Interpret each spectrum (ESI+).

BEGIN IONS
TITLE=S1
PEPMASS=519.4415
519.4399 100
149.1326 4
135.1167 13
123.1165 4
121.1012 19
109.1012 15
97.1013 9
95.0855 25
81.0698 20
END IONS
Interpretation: Tentative composition C33H59O4+. RT 1013 s.
Fragment ions: m/z 519.4399 C33H59O4+ precursor | m/z 149.1326 C11H17+ | m/z 135.1167 C10H15+ | m/z 123.1165 C9H15+ | m/z 121.1012 C9H13+ | m/z 109.1012 C8H13+ | m/z 97.1013 C7H13+ | m/z 95.0855 C7H11+ | m/z 81.0698 C6H9+

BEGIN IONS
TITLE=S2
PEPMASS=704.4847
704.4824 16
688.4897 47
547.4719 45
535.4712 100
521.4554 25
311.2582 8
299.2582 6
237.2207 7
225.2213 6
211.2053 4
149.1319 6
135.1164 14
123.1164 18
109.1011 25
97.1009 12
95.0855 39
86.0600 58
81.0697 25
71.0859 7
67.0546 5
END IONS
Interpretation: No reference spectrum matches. Formula candidates: C37H71NO9P+ 0.43. By mass alone: 149.1319 C11H17+, 135.1164 C10H15+, 123.1164 C9H15+, 109.1011 C8H13+, 97.1009 C7H13+, 95.0855 C7H11+, 86.0600 C4H8NO+, 81.0697 C6H9+, 71.0859 C5H11+, 67.0546 C5H7+. RT 1093 s.

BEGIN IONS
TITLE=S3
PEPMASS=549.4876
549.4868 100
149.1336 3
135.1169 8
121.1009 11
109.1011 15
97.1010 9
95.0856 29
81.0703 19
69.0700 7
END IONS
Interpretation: Tentative composition C35H65O4+. RT 1165 s.
Fragment ions: m/z 549.4868 C35H65O4+ precursor | m/z 135.1169 C10H15+ | m/z 121.1009 C9H13+ | m/z 109.1011 C8H13+ | m/z 97.1010 C7H13+ | m/z 95.0856 C7H11+ | m/z 81.0703 C6H9+ | m/z 69.0700 C5H9+

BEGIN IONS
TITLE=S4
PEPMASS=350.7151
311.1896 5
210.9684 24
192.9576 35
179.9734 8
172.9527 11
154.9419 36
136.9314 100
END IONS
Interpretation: Likely inorganic or metal-containing ion. RT 1431 s.

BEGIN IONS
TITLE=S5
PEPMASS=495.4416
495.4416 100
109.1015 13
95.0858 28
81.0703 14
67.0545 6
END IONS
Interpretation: Tentative composition C31H59O4+. RT 1254 s.
Fragment ions: m/z 495.4416 C31H59O4+ precursor | m/z 109.1015 C8H13+ | m/z 95.0858 C7H11+ | m/z 81.0703 C6H9+ | m/z 67.0545 C5H7+

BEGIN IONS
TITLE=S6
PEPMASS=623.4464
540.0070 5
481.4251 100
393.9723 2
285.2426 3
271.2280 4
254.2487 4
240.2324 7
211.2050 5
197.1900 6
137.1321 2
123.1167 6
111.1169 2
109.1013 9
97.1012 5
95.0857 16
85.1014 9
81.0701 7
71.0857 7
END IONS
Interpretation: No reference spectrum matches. No confident formula. By mass alone: 123.1167 C9H15+, 109.1013 C8H13+, 97.1012 C7H13+, 95.0857 C7H11+, 85.1014 C6H13+, 81.0701 C6H9+, 71.0857 C5H11+. RT 1175 s.

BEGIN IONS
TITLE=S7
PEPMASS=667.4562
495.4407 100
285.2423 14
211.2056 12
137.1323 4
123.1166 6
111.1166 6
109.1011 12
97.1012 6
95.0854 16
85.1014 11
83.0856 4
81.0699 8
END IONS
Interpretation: Ion C34H68O10P+, likely [M+H]+ of C34H67O10P; structure open. RT 1021 s.
Fragment ions: m/z 495.4407 C31H59O4+ | m/z 285.2423 C17H33O3+ | m/z 211.2056 C14H27O+ | m/z 137.1323 C10H17+ | m/z 123.1166 C9H15+ | m/z 111.1166 C8H15+ | m/z 109.1011 C8H13+ | m/z 97.1012 C7H13+ | m/z 95.0854 C7H11+ | m/z 85.1014 C6H13+ | m/z 83.0856 C6H11+ | m/z 81.0699 C6H9+

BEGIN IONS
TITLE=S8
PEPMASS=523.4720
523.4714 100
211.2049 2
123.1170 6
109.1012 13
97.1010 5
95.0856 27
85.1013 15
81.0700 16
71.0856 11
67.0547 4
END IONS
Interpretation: Tentative composition C33H63O4+. RT 1105 s.
Fragment ions: m/z 523.4714 C33H63O4+ precursor | m/z 211.2049 C14H27O+ | m/z 123.1170 C9H15+ | m/z 109.1012 C8H13+ | m/z 97.1010 C7H13+ | m/z 95.0856 C7H11+ | m/z 85.1013 C6H13+ | m/z 81.0700 C6H9+ | m/z 71.0856 C5H11+ | m/z 67.0547 C5H7+

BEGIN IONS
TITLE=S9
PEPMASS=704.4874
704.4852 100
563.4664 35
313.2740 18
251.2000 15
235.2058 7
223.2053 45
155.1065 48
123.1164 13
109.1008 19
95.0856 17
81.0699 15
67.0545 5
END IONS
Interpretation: Tentative composition C37H71NO9P+. RT 1116 s.
Fragment ions: m/z 704.4852 C37H71NO9P+ precursor | m/z 563.4664 C35H63O5+ | m/z 313.2740 C19H37O3+ | m/z 251.2000 C16H27O2+ | m/z 235.2058 C16H27O+ | m/z 223.2053 C15H27O+ | m/z 155.1065 C9H15O2+ | m/z 123.1164 C9H15+ | m/z 109.1008 C8H13+ | m/z 95.0856 C7H11+ | m/z 81.0699 C6H9+ | m/z 67.0545 C5H7+

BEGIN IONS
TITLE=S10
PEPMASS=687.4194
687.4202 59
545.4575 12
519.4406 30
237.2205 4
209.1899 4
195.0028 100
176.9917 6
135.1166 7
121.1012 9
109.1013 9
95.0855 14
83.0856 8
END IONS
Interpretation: Ion C34H65NaO10P+, likely [M+Na]+ of C34H65O10P; structure open. Likely class: Glycerophospholipids. RT 1012 s.
Fragment ions: m/z 687.4202 C34H65NaO10P+ precursor | m/z 209.1899 C14H25O+ | m/z 195.0028 C3H9NaO6P+ | m/z 176.9917 C3H7NaO5P+ | m/z 135.1166 C10H15+ | m/z 121.1012 C9H13+ | m/z 109.1013 C8H13+ | m/z 95.0855 C7H11+ | m/z 83.0856 C6H11+

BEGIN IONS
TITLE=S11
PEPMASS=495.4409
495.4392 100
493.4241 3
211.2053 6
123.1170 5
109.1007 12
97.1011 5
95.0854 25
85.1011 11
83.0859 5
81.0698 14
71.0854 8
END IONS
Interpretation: Tentative composition C31H59O4+. RT 1020 s.
Fragment ions: m/z 495.4392 C31H59O4+ precursor | m/z 211.2053 C14H27O+ | m/z 123.1170 C9H15+ | m/z 109.1007 C8H13+ | m/z 97.1011 C7H13+ | m/z 95.0854 C7H11+ | m/z 85.1011 C6H13+ | m/z 83.0859 C6H11+ | m/z 81.0698 C6H9+ | m/z 71.0854 C5H11+

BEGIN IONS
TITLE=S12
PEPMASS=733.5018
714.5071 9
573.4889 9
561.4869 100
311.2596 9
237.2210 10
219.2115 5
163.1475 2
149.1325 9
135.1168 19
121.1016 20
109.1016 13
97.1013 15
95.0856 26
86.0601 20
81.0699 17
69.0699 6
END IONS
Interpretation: Tentative composition C39H74O10P+. RT 1097 s.
Fragment ions: m/z 573.4889 C37H65O4+ | m/z 561.4869 C36H65O4+ | m/z 311.2596 C19H35O3+ | m/z 237.2210 C16H29O+ | m/z 219.2115 C16H27+ | m/z 149.1325 C11H17+ | m/z 135.1168 C10H15+ | m/z 121.1016 C9H13+ | m/z 109.1016 C8H13+ | m/z 97.1013 C7H13+ | m/z 95.0856 C7H11+ | m/z 81.0699 C6H9+ | m/z 69.0699 C5H9+

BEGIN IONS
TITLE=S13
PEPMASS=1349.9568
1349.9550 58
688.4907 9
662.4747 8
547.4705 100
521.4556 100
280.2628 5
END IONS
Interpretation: Tentative composition C70H140N2NaO16P2+. Another ion of the same compound would help confirm this. Much of the strong signal is not assigned to this ion. RT 1439 s.

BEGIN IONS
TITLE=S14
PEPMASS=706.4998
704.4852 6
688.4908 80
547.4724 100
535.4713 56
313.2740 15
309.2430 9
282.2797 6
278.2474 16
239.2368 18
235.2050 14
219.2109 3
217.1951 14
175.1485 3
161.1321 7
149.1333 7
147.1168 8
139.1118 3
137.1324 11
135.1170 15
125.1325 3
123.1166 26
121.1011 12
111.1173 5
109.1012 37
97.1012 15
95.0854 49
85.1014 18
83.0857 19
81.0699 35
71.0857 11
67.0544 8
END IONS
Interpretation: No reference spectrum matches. Formula candidates: C37H73NO9P+ 0.80; C44H68NO6+ 0.18. The first would be C37H72NO9P as [M+H]+. Under C37H73NO9P+: peaks explained: 688.4908 C37H71NO8P+, 547.4724 C35H63O4+, 535.4713 C34H63O4+, 313.2740 C19H37O3+, 309.2430 C19H33O3+, 282.2797 C18H36NO+, 278.2474 C18H32NO+, 239.2368 C16H31O+, 235.2050 C16H27O+, 217.1951 C16H25+, 161.1321 C12H17+, 149.1333 C11H17+, 147.1168 C11H15+, 137.1324 C10H17+, 135.1170 C10H15+, 123.1166 C9H15+, 121.1011 C9H13+, 111.1173 C8H15+, 109.1012 C8H13+, 97.1012 C7H13+, 95.0854 C7H11+, 85.1014 C6H13+, 83.0857 C6H11+, 81.0699 C6H9+, 71.0857 C5H11+, 67.0544 C5H7+. Precursor loses H2O to 688.4908. RT 1100 s.

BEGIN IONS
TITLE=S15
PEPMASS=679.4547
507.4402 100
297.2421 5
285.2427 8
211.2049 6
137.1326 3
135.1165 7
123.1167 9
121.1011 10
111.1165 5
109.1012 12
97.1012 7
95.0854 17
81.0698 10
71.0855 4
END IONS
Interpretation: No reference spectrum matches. Formula candidates: C35H68O10P+ 0.27; C42H63O7+ 0.13; C40H64NaO7+ 0.08. By mass alone: 135.1165 C10H15+, 123.1167 C9H15+, 121.1011 C9H13+, 109.1012 C8H13+, 97.1012 C7H13+, 95.0854 C7H11+, 81.0698 C6H9+. RT 1018 s.

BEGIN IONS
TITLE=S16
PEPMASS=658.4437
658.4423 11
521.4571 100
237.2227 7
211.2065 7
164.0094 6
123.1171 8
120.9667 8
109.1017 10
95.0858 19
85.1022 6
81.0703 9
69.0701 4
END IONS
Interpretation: Probably PE 28:0, C33H66NO8P, as [M+Na]+. Another ion of the same compound would help confirm this. RT 1281 s.
Fragment ions: m/z 658.4423 C33H66NNaO8P+ precursor | m/z 211.2065 C14H27O+ | m/z 123.1171 C9H15+ | m/z 109.1017 C8H13+ | m/z 95.0858 C7H11+ | m/z 81.0703 C6H9+ | m/z 69.0701 C5H9+

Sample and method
Organism or sample type: Pseudoalteromonas
Instrument: impact II
Study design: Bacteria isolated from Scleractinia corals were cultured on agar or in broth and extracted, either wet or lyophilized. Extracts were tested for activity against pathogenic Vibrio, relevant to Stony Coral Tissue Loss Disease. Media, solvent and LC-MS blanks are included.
Extract: Lyophilized
Medium: agar
Strain: Cnat-2-18
Title: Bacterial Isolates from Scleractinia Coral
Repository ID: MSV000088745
